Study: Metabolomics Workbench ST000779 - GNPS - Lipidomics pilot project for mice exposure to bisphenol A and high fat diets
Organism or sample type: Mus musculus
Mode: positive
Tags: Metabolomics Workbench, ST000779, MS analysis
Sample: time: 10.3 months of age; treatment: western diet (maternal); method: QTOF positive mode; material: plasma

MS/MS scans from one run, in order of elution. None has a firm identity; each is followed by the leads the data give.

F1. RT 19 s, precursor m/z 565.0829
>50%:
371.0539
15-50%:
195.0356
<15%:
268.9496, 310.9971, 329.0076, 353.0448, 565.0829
Ranked ion formulas (unconfirmed): C16H27N2O16P2+, score 0.50.

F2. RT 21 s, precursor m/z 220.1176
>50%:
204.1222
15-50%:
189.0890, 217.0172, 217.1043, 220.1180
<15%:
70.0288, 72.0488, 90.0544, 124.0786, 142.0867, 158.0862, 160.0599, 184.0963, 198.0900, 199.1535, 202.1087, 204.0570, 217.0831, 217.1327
The ion is C9H18NO5+.

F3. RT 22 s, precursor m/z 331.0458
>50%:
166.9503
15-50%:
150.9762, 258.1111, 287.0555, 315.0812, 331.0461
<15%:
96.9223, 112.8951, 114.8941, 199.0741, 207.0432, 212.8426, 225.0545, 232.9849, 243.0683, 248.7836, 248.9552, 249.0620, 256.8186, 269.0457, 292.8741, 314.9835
Losses from the precursor: CO2 to 287.0555. Ranked ion formulas (unconfirmed): C13H13N2NaO5P+, score 0.12.

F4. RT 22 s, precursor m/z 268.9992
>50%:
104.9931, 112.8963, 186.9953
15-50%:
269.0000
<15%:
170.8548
Probably not a sample metabolite as such: salt cluster ion, C6H9O6Na4+. Confidence 0.89.

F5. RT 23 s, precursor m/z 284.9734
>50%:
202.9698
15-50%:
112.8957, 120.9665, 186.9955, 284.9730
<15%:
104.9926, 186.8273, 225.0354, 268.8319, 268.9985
Likely inorganic or metal-containing ion. Confidence 0.80.

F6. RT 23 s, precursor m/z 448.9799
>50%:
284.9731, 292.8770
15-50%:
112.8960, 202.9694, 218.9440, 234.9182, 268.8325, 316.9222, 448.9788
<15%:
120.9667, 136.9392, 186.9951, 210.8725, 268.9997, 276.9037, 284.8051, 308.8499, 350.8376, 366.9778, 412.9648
Likely inorganic or metal-containing ion. Confidence 0.80.

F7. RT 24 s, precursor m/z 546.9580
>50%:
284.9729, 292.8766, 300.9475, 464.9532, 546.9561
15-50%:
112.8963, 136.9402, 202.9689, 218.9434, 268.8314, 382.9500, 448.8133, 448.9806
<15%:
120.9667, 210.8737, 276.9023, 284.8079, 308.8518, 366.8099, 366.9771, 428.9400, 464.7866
Likely inorganic or metal-containing ion. Confidence 0.80.

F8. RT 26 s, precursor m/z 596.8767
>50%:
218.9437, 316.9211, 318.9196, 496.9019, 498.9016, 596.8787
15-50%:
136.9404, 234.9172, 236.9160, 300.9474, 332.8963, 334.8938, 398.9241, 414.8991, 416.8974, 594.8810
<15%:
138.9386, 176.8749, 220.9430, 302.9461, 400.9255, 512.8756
Likely inorganic or metal-containing ion. Confidence 0.80.
